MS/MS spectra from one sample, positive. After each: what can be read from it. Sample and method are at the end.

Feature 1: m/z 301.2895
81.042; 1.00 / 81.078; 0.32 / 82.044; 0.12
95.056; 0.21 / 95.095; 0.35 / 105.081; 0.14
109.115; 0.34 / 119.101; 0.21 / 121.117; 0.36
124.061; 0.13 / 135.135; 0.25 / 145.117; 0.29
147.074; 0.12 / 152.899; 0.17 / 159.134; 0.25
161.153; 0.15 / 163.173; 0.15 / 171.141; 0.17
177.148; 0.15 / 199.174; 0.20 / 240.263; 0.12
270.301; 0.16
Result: No confident match or formula. RT 5.7 min.

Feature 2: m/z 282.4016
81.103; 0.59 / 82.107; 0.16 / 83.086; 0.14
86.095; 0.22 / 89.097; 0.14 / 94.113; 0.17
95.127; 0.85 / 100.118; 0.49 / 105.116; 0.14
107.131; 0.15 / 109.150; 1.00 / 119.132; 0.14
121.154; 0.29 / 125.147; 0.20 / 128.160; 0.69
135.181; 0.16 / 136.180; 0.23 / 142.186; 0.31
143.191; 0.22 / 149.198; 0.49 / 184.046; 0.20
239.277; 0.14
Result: No annotation. RT 6.0 min.

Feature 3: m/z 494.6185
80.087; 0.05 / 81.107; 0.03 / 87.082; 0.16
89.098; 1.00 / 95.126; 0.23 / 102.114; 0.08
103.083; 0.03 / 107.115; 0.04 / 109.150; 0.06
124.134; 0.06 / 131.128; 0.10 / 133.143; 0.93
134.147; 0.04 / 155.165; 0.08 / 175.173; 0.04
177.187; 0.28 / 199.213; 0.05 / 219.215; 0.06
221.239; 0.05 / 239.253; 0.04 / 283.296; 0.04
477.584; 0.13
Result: By mass alone: 133.143 C5H17N4+, 87.082 C5H11O+. RT 6.0 min.

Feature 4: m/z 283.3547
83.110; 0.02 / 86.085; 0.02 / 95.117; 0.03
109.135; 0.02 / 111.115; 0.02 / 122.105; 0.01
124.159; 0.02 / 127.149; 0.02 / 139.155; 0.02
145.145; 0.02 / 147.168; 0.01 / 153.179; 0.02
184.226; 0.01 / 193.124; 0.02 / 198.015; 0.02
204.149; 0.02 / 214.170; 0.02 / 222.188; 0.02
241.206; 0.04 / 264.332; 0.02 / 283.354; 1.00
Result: No confident match or formula. RT 6.1 min.

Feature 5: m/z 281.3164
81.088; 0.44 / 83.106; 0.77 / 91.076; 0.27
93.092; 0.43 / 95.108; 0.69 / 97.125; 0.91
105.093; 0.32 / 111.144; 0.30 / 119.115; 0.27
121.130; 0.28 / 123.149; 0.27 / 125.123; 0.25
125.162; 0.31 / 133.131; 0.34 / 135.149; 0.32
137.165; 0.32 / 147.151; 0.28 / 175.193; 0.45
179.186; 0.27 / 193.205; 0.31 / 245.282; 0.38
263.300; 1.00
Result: No confident match or formula. RT 6.1 min.

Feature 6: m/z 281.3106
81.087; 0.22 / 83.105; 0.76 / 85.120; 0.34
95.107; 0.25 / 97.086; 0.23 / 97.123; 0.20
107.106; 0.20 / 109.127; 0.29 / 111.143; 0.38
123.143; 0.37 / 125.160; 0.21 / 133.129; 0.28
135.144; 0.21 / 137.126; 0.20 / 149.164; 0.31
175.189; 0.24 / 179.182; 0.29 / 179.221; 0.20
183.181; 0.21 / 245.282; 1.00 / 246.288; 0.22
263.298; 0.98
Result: Neutral losses: H2O to 263.298. RT 6.1 min.

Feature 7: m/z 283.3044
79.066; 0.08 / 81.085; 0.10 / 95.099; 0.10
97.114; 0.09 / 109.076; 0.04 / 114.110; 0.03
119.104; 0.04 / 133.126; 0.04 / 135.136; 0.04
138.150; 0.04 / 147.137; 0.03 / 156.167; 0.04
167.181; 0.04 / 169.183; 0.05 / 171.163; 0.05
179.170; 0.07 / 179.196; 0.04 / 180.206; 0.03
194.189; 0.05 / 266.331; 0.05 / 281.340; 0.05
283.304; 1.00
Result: No confident match or formula. RT 6.2 min.

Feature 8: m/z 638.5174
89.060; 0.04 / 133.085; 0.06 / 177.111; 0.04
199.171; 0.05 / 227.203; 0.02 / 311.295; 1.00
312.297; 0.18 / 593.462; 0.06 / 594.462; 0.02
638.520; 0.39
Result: Likely CCCCCCCCCCCCCCCCCC(=O)OCCOCCOCCOCCOCCOCCOCCOCC or a close isomer (C34H68O9, [M+NH4]+). Likely class: Fatty Acyls. RT 6.5 min.
Fragment ions: 199.171 C12H23O2+; 311.295 C20H39O2+; 593.462 C32H65O9+ loss of C2H7N; 638.520 C34H72NO9+ (precursor)
Ranked candidates for C34H68O9 [M+NH4]+: CCCCCCCCCCCCCCCCCC(=O)OCCOCCOCCOCCOCCOCCOCCOCC 74%; other 26%

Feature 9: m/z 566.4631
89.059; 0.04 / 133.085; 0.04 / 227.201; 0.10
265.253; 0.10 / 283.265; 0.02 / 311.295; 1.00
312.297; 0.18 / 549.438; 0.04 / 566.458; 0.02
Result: Likely CCCCCCCCCCCCCCCCCC(=O)OCCOCCOCCOCCOCCOCCO or a close isomer (C30H60O8, [M+NH4]+). Likely class: Fatty Acyls. RT 6.6 min.
Fragment ions: 227.201 C14H27O2+; 265.253 C18H33O+; 311.295 C20H39O2+; 566.458 C30H64NO8+ (precursor)
Ranked candidates for C30H60O8 [M+NH4]+: CCCCCCCCCCCCCCCCCC(=O)OCCOCCOCCOCCOCCOCCO 70%; other 30%

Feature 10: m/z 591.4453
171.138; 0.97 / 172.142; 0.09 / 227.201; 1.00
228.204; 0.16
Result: Likely CCCCCCCCCCCC(=O)OCCOCCOCCOCCOCCOCCOC(=O)CCCCCCC or a close isomer (C32H62O9, [M+H]+). RT 6.7 min.
Fragment ions: 171.138 C10H19O2+; 227.201 C14H27O2+
Ranked candidates for C32H62O9 [M+H]+: CCCCCCCCCCCC(=O)OCCOCCOCCOCCOCCOCCOC(=O)CCCCCCC 73%; CCCCCCCCCCCC(=O)OCCOCCOCCOCCOCCOCCOC(=O)C(CC)CCCC 3%; other 24%

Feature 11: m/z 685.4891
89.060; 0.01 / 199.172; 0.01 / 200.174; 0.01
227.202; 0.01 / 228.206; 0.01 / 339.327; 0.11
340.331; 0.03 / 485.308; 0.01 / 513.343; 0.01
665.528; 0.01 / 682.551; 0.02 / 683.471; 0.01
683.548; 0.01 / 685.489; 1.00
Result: [M+Na]+ of C36H70O10; a weak lead is CCCCCCCCCCCC(=O)OCCOCCOCCOCCOCCOCCOCCOC(=O)CCCCCCCCC or something close to it. RT 7.0 min.
Fragment ions: 227.202 C14H27O2+; 339.327 C22H43O2+; 485.308 C24H46NaO8+; 513.343 C26H50NaO8+; 685.489 C36H70NaO10+ (precursor)
Ranked candidates for C36H70O10 [M+Na]+: CCCCCCCCCCCC(=O)OCCOCCOCCOCCOCCOCCOCCOC(=O)CCCCCCCCC 64%; other 36%

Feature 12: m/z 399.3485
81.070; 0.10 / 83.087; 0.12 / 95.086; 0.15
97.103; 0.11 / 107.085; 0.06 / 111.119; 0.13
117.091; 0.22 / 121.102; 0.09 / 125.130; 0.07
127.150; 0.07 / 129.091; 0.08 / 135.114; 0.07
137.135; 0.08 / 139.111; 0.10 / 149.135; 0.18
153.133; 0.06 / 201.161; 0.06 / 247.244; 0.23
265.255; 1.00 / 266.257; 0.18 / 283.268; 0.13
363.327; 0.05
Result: Candidate ion formulas, none certain: C24H47O4+ 0.58. Top candidate: [M+H]+ of C24H46O4. Assuming C24H47O4+: fragment formulas: 363.327 C24H43O2+, 265.255 C18H33O+, 139.111 C9H15O+, 129.091 C7H13O2+, 121.102 C9H13+, 117.091 C6H13O2+, 107.085 C8H11+, 97.103 C7H13+, 95.086 C7H11+, 81.070 C6H9+. RT 7.1 min.

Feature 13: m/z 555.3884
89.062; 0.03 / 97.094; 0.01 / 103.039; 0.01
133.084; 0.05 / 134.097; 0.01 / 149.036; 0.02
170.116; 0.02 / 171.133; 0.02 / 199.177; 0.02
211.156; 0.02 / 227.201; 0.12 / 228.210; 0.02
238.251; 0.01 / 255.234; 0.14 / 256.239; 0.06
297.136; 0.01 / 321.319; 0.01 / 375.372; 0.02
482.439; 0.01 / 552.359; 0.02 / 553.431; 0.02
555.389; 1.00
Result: By mass alone: 134.097 C9H12N+, 103.039 C4H7O3+. RT 7.2 min.

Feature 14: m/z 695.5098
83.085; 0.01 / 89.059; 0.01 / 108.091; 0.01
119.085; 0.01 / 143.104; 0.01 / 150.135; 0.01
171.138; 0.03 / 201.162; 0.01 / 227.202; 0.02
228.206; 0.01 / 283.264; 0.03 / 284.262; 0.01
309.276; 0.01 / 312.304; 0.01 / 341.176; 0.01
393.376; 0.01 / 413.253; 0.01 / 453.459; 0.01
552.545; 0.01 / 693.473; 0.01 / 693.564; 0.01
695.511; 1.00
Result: By mass alone: 89.059 C4H9O2+, 83.085 C6H11+. RT 7.9 min.

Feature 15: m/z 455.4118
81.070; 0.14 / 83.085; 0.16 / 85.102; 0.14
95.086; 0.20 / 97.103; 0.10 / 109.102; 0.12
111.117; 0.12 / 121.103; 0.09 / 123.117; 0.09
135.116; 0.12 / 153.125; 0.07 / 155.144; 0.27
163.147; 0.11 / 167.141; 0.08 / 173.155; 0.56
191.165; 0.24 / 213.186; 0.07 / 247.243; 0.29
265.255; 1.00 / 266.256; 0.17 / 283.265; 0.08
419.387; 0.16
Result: Likely FAHFA 28:0, CCCCCCCCCC(=O)OC(CCCCCCCCC)CCCCCCCC(=O)O or a close isomer (C28H54O4, [M+H]+). Likely class: Fatty Acyls. RT 8.2 min.
Fragment ions: 81.070 C6H9+; 83.085 C6H11+; 85.102 C6H13+; 95.086 C7H11+; 97.103 C7H13+; 109.102 C8H13+; 111.117 C8H15+; 121.103 C9H13+; 123.117 C9H15+; 135.116 C10H15+; 155.144 C10H19O+; 163.147 C12H19+; 173.155 C10H21O2+; 191.165 C10H23O3+; 213.186 C13H25O2+; 247.243 C18H31+; 265.255 C18H33O+; 283.265 C18H35O2+; 419.387 C28H51O2+ loss of 2 H2O
Ranked candidates for C28H54O4 [M+H]+: 12-decanoyloxyoctadecanoic acid, CCCCCCCCCC(=O)OC(CCCCCC)CCCCCCCCCCC(=O)O 11%; FAHFA 28:0, CCCCCCCCCC(=O)OC(CCCCCCCCC)CCCCCCCC(=O)O 10%; other 79%

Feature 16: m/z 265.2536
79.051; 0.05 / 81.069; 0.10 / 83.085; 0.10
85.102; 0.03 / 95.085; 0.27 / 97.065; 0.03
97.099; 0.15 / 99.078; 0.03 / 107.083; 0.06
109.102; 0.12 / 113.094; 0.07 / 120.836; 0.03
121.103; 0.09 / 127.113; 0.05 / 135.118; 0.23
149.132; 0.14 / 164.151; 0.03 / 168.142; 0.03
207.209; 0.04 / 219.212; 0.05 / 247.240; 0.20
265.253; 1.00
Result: The ion is C18H33O+. This scan alone may not settle the call. RT 8.8 min.
Fragment ions: 81.069 C6H9+; 83.085 C6H11+; 85.102 C6H13+; 95.085 C7H11+; 97.065 C6H9O+; 109.102 C8H13+; 135.118 C10H15+; 149.132 C11H17+; 219.212 C16H27+ loss of C2H6O; 265.253 C18H33O+ (precursor)

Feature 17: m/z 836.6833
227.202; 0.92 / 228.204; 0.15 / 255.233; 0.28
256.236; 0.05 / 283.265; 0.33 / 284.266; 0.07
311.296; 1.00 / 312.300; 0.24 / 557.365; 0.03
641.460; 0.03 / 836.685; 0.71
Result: [M+NH4]+ of C46H90O11; a weak lead is CCCCCCCCCCCCCCCCCC(=O)OCCOCCOCCOCCOCCOCCOCCOCCOC(=O)CCCCCCCCCCC or something close to it. RT 9.0 min.
Fragment ions: 227.202 C14H27O2+; 255.233 C16H31O2+; 283.265 C18H35O2+; 311.296 C20H39O2+; 836.685 C46H94NO11+ (precursor)
Ranked candidates for C46H90O11 [M+NH4]+: CCCCCCCCCCCCCCCCCC(=O)OCCOCCOCCOCCOCCOCCOCCOCCOC(=O)CCCCCCCCCCC 52%; other 48%

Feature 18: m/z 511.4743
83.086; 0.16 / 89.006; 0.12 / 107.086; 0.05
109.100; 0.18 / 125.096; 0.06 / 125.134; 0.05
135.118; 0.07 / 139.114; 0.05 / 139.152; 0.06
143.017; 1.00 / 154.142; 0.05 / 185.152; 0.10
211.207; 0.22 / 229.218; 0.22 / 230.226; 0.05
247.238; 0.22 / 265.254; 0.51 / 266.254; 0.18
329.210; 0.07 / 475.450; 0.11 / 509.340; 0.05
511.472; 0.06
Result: Ion formula probably C32H63O4+. Much of the strong signal is not assigned to this ion. RT 9.3 min.

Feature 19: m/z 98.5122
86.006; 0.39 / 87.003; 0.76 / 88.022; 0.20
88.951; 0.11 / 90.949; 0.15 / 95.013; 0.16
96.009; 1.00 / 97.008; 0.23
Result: Not annotated. RT 10.3 min.

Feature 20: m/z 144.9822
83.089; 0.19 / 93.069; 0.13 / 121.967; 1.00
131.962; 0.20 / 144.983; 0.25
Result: Ion formula probably C2H7ClO3P+. Much of the strong signal is not assigned to this ion. RT 11.3 min.

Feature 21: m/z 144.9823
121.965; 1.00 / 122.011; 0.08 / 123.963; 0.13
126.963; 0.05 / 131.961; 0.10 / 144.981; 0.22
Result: Likely inorganic or metal-containing ion. RT 12.4 min.

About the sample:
Sample origin: Homo sapiens
MS platform: maXis
Method: maXis QTOF LC-MS
Data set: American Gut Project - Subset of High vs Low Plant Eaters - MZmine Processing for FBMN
